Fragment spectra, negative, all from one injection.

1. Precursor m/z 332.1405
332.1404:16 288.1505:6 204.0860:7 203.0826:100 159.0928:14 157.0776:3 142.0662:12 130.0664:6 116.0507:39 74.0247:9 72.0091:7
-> Tentatively O=C(O)C(Cc1c[nH]c2ccccc12)NCc1c[nH]c2ccccc12 (C20H19N3O2, [M-H]-). Class: Indoles and derivatives. Energy setting: 27.5.
Ranked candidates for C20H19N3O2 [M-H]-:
0.60 O=C(O)C(Cc1c[nH]c2ccccc12)NCc1c[nH]c2ccccc12
0.40 something else
Peak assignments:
m/z 332.1404 precursor
m/z 288.1505 C19H18N3-
m/z 203.0826 C11H11N2O2-
m/z 159.0928 C10H11N2-
m/z 142.0662 C10H8N-
m/z 130.0664 C9H8N-
m/z 116.0507 C8H6N-
m/z 74.0247 C2H4NO2-
m/z 72.0091 C2H2NO2-

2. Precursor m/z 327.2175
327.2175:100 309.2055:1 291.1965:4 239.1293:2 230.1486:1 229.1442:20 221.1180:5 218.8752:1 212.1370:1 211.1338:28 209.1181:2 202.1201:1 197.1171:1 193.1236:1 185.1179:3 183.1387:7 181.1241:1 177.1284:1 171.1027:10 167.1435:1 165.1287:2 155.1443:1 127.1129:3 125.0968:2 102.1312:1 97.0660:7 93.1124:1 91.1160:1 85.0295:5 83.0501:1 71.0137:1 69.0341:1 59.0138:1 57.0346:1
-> Likely the lipid FA 18:2;O3 (C18H32O5, [M-H]-). Energy setting: 27.5.
Peak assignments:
m/z 327.2175 precursor
m/z 291.1965 C18H27O3-
m/z 239.1293 C13H19O4-
m/z 229.1442 C12H21O4-
m/z 211.1338 C12H19O3-
m/z 209.1181 C12H17O3-
m/z 193.1236 C12H17O2-
m/z 185.1179 C10H17O3-
m/z 183.1387 C11H19O2-
m/z 171.1027 C9H15O3-
m/z 165.1287 C11H17O-
m/z 127.1129 C8H15O-
m/z 125.0968 C8H13O-
m/z 97.0660 C6H9O-
m/z 85.0295 C4H5O2-

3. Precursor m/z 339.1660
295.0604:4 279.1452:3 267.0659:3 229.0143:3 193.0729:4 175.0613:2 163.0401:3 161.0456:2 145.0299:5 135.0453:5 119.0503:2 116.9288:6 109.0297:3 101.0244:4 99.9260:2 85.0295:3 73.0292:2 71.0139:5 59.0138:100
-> C14H27O9-; most likely C12H24O7 as [M+CH3COO]-. No structure assigned. Energy setting: 27.5.
Peak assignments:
m/z 193.0729 C7H13O6-
m/z 145.0299 C9H5O2-
m/z 135.0453 C8H7O2-
m/z 71.0139 C3H3O2-
m/z 59.0138 C2H3O2-

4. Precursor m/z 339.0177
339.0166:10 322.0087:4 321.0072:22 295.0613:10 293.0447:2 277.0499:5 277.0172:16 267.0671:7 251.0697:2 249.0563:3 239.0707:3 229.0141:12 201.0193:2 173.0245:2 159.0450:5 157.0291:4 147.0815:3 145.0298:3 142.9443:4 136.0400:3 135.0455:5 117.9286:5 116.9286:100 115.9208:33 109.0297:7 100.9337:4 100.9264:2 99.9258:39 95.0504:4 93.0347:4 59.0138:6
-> Losses from the precursor: H2O to 321.0072. By mass alone: 109.0297 C6H5O2-, 59.0138 C2H3O2-. Energy setting: 27.5.

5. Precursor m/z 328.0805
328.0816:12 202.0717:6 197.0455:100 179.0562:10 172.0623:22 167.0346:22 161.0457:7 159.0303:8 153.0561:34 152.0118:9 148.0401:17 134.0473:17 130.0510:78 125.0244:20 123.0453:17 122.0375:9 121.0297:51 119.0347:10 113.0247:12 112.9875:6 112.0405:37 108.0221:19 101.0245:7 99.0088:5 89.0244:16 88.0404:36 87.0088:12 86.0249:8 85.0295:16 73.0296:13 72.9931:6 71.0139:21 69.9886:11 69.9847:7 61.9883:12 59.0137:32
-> Formula candidates: C10H19NO9P- 0.87. If C10H19NO9P-: main product ions: 202.0717 C8H12NO5-, 197.0455 C9H9O5-, 179.0562 C6H11O6-, 172.0623 C7H10NO4-, 167.0346 C8H7O4-, 161.0457 C6H9O5-, 159.0303 C6H7O5-, 153.0561 C8H9O3-, 152.0118 C3H7NO4P-, 148.0401 C8H6NO2-, 130.0510 C5H8NO3-, 125.0244 C6H5O3-, 123.0453 C7H7O2-, 121.0297 C7H5O2-, 119.0347 C4H7O4-, 113.0247 C5H5O3-, 112.9875 C4HO4-, 112.0405 C5H6NO2-, 101.0245 C4H5O3-, 99.0088 C4H3O3-, 89.0244 C3H5O3-, 88.0404 C3H6NO2-, 87.0088 C3H3O3-, 86.0249 C3H4NO2-, 85.0295 C4H5O2-, 73.0296 C3H5O2-, 72.9931 C2HO3-, 71.0139 C3H3O2-, 59.0137 C2H3O2-. Energy setting: 27.5.

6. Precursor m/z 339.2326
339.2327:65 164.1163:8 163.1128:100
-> [M-H]- of C23H32O2, probably 2,2`-Methylenebis(6-tert-butyl-p-cresol), Cc1cc(Cc2cc(C)cc(C(C)(C)C)c2O)c(O)c(C(C)(C)C)c1. Class: Benzene and substituted derivatives. Energy setting: 27.5.
Ranked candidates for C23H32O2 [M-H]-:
0.88 2,2`-Methylenebis(6-tert-butyl-p-cresol), Cc1cc(Cc2cc(C)cc(C(C)(C)C)c2O)c(O)c(C(C)(C)C)c1
0.12 something else
Peak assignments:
m/z 339.2327 precursor
m/z 163.1128 C11H15O-

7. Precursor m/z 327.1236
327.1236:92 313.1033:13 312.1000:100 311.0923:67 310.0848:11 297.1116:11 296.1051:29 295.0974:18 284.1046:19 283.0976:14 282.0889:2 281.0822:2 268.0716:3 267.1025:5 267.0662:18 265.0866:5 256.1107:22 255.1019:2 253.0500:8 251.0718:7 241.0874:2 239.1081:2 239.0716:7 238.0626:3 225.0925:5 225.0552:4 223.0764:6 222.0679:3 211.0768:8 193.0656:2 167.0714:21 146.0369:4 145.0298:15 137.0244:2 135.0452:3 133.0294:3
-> C19H19O5-; most likely C19H20O5 as [M-H]-. No structure assigned. Energy setting: 27.5.

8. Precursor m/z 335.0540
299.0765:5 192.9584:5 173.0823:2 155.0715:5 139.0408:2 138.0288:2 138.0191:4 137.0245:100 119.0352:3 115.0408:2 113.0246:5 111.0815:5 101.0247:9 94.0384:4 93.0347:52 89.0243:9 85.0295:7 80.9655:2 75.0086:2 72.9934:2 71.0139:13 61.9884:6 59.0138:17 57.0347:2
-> Ion formula probably C13H16ClO8-. Energy setting: 27.5.
Peak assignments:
m/z 155.0715 C8H11O3-
m/z 137.0245 C7H5O3-
m/z 113.0246 C5H5O3-
m/z 111.0815 C7H11O-
m/z 101.0247 C4H5O3-
m/z 93.0347 C6H5O-
m/z 89.0243 C3H5O3-
m/z 85.0295 C4H5O2-
m/z 71.0139 C3H3O2-
m/z 59.0138 C2H3O2-

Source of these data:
Study organism: Perilla frutescens
Mass spectrometer: Q Exactive
Data set: Reference metabolome of Perilla frutescens, several tissues, redundant spectra removed
